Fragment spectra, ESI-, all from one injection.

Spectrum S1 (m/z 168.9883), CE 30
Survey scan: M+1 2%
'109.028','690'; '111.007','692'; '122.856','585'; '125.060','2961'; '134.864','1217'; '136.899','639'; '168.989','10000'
Reads as inorganic or metal-containing ion. This scan alone may not settle the call. Estimated probability 0.78. Retention 5.8 min.

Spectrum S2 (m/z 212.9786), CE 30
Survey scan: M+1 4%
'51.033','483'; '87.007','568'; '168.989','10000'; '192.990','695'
[M-H]- of C4HF7O2; probably PFBA, O=C(O)C(F)(F)C(F)(F)C(F)(F)F or a near isomer. Estimated probability 0.81. Retention 6.0 min.
Assigned peaks: 168.989 C3F7- loss of CO2
Ranked candidates for C4HF7O2 [M-H]-: PFBA, O=C(O)C(F)(F)C(F)(F)C(F)(F)F, p=48%; other, p=52%

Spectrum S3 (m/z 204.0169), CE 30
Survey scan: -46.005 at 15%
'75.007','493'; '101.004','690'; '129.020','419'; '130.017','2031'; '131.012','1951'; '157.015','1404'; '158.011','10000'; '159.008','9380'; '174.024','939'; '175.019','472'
Mass differences fit CH2O2 to 158.011, C2H2O3 to 130.017. No formula scored well. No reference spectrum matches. Retention 5.9 min.

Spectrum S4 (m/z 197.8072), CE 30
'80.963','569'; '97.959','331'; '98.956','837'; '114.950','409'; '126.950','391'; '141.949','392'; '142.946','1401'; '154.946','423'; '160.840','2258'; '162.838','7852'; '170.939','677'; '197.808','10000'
Reads as inorganic or metal-containing ion. Estimated probability 0.80. Retention 6.0 min.

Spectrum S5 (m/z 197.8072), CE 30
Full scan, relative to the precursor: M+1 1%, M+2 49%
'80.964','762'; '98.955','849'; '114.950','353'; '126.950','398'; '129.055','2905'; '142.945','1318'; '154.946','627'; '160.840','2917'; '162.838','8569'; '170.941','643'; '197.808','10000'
Reads as inorganic or metal-containing ion. Estimated probability 0.80. Retention 5.9 min.

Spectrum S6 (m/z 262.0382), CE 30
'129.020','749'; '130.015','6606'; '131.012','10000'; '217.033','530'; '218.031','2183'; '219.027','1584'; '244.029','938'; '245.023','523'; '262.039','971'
Reads as metal adduct ion. Estimated probability 0.60. Retention 5.9 min.

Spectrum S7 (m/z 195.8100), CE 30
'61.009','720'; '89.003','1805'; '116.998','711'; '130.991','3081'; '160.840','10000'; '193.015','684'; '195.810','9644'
Reads as inorganic or metal-containing ion. Estimated probability 0.80. The spectrum may be mixed. Retention 5.7 min.

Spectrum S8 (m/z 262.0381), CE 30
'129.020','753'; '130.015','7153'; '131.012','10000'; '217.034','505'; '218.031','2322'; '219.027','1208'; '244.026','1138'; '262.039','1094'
Reads as metal adduct ion. Estimated probability 0.60. Retention 5.7 min.

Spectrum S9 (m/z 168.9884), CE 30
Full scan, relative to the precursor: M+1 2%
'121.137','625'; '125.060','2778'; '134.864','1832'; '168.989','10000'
Reads as inorganic or metal-containing ion. This scan alone may not settle the call. Estimated probability 0.78. Retention 6.0 min.

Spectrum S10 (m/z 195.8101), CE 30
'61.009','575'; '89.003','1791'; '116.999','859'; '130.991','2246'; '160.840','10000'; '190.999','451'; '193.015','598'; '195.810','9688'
Reads as inorganic or metal-containing ion. Estimated probability 0.80. The spectrum may be mixed. Retention 5.5 min.

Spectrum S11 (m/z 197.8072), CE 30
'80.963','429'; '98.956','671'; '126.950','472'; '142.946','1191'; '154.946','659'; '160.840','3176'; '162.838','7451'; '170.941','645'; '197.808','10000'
Reads as inorganic or metal-containing ion. Estimated probability 0.80. Retention 5.7 min.

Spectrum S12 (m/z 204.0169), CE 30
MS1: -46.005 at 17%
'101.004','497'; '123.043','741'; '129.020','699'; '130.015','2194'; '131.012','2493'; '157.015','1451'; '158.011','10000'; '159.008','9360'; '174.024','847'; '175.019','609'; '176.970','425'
Mass differences fit CH2O2 to 158.011, C2H2O3 to 130.015. No formula scored well. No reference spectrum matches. Retention 6.1 min.

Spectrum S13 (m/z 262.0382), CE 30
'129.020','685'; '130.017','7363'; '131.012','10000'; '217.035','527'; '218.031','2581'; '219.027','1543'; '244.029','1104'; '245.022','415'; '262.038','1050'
Reads as metal adduct ion. Estimated probability 0.60. Retention 6.0 min.

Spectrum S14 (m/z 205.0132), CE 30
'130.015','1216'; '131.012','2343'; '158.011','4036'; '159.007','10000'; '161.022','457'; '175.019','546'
Mass differences fit CH2O2 to 159.007, C2H2O3 to 131.012. Formula candidates: C4H6N4O4P- 0.30. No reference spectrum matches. Retention 6.2 min.

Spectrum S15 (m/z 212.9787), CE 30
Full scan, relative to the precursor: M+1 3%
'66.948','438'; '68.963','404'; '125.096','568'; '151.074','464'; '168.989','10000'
Likely PFBA, O=C(O)C(F)(F)C(F)(F)C(F)(F)F (C4HF7O2, [M-H]-). This scan alone may not settle the call. Estimated probability 0.89. Retention 6.1 min.
Assigned peaks: 168.989 C3F7- loss of CO2
Ranked candidates for C4HF7O2 [M-H]-: PFBA, O=C(O)C(F)(F)C(F)(F)C(F)(F)F, p=89%; other, p=11%

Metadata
Organism: Homo sapiens
Instrument: Agilent 6545 QTOF
This injection: genotype: KDM2B knockdown (shKDM2B); extract: 80% methanol; strain: MDA-MB-231; material: breast cancer cells; chromatography: Reversed phase; Agilent InfityLab Poroshell 120 SB-C18 (100 x 2.1mm, 2.7um)
Data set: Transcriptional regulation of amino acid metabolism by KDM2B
